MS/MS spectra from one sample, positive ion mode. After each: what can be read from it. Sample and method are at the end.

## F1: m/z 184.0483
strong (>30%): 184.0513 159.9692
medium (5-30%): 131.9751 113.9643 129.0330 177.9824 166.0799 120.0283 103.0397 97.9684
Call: Low-mass fragments fit 103.0397 C4H7O3+. No confident formula. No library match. Observed at 0.5 min.

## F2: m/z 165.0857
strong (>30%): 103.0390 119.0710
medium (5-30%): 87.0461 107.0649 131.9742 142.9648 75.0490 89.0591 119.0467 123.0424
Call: Low-mass fragments fit 119.0710 C5H11O3+, 103.0390 C4H7O3+, 89.0591 C4H9O2+. No confident formula. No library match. Observed at 0.6 min.

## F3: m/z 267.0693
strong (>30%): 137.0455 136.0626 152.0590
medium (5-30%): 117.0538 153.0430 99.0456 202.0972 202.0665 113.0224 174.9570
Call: Low-mass fragments fit 117.0538 C5H9O3+, 113.0224 C5H5O3+. No confident formula. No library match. Observed at 0.6 min.

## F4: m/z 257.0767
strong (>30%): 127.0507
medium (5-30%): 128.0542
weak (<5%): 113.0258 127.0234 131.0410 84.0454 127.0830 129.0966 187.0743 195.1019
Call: Ranked ion formulas (unconfirmed): C10H13N2O6+, score 0.10. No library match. Observed at 1.1 min.

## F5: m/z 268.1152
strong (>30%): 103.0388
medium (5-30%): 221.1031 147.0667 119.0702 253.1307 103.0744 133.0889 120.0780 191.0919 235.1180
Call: Low-mass fragments fit 119.0702 C5H11O3+, 103.0388 C4H7O3+. Ranked ion formulas (unconfirmed): C11H17F3NO3+, score 0.11. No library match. Observed at 1.8 min.

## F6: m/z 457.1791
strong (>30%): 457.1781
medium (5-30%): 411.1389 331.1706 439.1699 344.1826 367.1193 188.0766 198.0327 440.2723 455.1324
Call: Precursor loses H2O to 439.1699. Ranked ion formulas (unconfirmed): C23H27FN4O3P+, score 0.16. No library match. Observed at 2.3 min.

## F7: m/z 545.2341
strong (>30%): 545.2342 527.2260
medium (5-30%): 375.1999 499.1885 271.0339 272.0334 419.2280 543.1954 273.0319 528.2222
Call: No confident formula. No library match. Observed at 2.5 min.

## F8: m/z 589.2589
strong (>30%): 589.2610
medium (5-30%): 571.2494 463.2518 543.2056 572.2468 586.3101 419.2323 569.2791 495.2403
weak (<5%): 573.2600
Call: Precursor loses H2O to 571.2494. Ranked ion formulas (unconfirmed): C30H41N2O8S+, score 0.09. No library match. Observed at 2.6 min.

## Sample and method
Source: Homo sapiens
MS platform: maXis
Study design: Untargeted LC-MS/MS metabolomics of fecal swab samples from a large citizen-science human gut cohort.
Material: feces
Extract: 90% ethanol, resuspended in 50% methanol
Clinical group: unhealthy (not otherwise specified)
Dataset: AmericanGut3K dataset
Keywords: Fecal
Repository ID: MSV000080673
